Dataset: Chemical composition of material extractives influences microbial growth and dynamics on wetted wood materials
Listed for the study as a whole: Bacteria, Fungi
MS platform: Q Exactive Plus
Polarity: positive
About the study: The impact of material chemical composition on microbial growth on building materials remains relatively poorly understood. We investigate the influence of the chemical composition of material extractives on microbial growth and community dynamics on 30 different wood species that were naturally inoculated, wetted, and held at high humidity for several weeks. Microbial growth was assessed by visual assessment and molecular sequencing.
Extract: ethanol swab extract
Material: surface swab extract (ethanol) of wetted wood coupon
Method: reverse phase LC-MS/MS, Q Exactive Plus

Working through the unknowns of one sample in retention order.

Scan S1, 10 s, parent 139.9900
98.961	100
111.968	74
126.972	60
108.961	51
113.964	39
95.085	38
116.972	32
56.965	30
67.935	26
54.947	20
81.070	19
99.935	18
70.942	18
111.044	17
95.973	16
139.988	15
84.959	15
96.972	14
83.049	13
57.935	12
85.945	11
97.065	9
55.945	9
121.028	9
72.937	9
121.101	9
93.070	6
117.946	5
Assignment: Likely inorganic or metal-containing ion. A better scan would help confirm this. Estimated probability 0.78.

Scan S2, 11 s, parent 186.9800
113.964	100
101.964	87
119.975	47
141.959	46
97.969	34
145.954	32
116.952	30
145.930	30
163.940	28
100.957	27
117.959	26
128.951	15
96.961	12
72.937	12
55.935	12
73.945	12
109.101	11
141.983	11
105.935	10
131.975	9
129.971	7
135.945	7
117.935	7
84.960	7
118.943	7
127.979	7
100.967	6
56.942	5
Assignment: Likely inorganic or metal-containing ion. Estimated probability 0.80.

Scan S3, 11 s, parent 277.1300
157.049	100	C7H9O4+
115.039	28	C5H7O3+
129.018	21	C5H5O4+
235.870	14
189.021	8
133.050	7	C5H9O4+
253.881	6
111.007	5	C5H3O3+
139.003	5
105.018	5	C3H5O4+
158.053	4
179.880	4
173.870	4
207.031	4
Assignment: [M+H]+ of C12H20O7; a weak lead is Triethyl citrate, CCOC(=O)CC(O)(CC(=O)OCC)C(=O)OCC or something close to it. Estimated probability 0.70.
Structure candidates for C12H20O7 [M+H]+, most likely first: 37% Triethyl citrate, CCOC(=O)CC(O)(CC(=O)OCC)C(=O)OCC; 3% triethyl 1-hydroxypropane-1,2,3-tricarboxylate, CCOC(=O)CC(C(=O)OCC)C(O)C(=O)OCC; 3% 2,5-diethoxy-3-ethoxycarbonyl-5-oxopentanoic acid, CCOC(=O)CC(C(=O)OCC)C(OCC)C(=O)O; 57% something else

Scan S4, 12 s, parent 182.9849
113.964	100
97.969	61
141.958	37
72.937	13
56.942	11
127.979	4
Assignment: Likely inorganic or metal-containing ion. Estimated probability 0.80.

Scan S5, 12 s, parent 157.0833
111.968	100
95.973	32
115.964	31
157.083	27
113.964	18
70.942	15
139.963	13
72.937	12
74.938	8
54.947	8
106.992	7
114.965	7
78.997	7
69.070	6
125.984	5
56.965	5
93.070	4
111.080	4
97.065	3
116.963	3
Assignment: Tentative composition C6H14NaO3+. This ion alone may not settle the call. Much of the strong signal is not assigned to this ion.

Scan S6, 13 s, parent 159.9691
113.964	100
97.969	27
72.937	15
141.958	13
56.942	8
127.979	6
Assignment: Likely inorganic or metal-containing ion. Estimated probability 0.80.

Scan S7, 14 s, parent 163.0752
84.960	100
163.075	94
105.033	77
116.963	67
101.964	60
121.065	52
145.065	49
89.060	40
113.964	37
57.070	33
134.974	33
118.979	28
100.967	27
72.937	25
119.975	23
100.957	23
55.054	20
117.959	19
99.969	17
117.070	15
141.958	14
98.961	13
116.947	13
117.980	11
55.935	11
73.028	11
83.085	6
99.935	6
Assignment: Likely formula C10H10O2 ([M+H]+, ion C10H11O2+). Much of the strong signal is not assigned to this ion.

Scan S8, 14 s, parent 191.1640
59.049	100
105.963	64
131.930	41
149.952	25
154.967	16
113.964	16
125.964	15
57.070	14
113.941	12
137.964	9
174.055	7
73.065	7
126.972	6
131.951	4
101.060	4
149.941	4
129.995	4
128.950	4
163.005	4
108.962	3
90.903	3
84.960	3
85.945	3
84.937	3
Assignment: Likely formula C10H22O3 ([M+H]+, ion C10H23O3+). Much of the strong signal is not assigned to this ion.

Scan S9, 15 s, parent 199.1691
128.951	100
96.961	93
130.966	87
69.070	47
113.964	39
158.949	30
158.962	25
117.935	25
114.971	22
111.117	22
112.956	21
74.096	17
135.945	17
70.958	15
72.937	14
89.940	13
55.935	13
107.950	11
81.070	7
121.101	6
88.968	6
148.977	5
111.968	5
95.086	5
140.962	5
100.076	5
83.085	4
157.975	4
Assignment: Tentative composition C12H23O2+. Much of the strong signal is not assigned to this ion.

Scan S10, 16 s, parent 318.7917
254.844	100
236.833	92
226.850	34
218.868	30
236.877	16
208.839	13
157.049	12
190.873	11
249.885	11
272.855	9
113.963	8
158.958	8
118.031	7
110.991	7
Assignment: Likely inorganic or metal-containing ion. Estimated probability 0.80.

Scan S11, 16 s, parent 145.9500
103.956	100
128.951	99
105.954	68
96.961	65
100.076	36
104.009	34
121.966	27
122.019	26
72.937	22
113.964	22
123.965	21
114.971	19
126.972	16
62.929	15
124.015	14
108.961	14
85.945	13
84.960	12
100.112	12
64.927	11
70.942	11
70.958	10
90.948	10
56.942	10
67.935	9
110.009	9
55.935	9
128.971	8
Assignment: Likely inorganic or metal-containing ion. Estimated probability 0.80.

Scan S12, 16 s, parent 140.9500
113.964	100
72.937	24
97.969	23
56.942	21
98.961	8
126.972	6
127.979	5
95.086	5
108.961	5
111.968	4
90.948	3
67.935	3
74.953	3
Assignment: Likely inorganic or metal-containing ion. Estimated probability 0.80.

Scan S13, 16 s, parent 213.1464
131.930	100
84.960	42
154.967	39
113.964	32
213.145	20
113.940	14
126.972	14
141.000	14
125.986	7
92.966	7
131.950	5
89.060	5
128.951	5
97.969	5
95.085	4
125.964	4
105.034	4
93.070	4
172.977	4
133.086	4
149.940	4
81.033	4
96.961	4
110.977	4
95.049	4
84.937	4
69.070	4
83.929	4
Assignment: Tentative composition C10H22NaO3+. This ion alone may not settle the call. Much of the strong signal is not assigned to this ion.

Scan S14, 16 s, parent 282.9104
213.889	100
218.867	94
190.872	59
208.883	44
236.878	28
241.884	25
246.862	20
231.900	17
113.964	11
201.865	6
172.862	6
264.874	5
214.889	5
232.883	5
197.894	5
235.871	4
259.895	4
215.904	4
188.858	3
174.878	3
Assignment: Likely inorganic or metal-containing ion. Estimated probability 0.80.

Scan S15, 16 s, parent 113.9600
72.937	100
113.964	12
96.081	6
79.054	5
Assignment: Likely inorganic or metal-containing ion. Estimated probability 0.80.

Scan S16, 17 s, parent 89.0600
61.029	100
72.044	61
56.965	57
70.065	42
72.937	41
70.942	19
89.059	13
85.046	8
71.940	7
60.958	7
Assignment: Neutral losses: C2H4 to 61.029. Fragments with one fitting formula: 61.029 C2H5O2+.

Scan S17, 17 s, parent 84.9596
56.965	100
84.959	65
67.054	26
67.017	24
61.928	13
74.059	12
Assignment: Neutral losses: CO to 56.965.

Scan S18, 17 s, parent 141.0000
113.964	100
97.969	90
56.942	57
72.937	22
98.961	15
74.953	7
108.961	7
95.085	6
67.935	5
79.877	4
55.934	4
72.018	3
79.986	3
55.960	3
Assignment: Likely inorganic or metal-containing ion. Estimated probability 0.80.

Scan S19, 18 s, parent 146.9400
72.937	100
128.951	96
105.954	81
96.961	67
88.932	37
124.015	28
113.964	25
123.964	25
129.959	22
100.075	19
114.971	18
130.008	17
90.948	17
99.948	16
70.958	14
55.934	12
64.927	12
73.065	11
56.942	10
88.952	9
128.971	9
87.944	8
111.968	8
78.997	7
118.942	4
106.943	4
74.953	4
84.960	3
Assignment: Likely inorganic or metal-containing ion. Estimated probability 0.80.
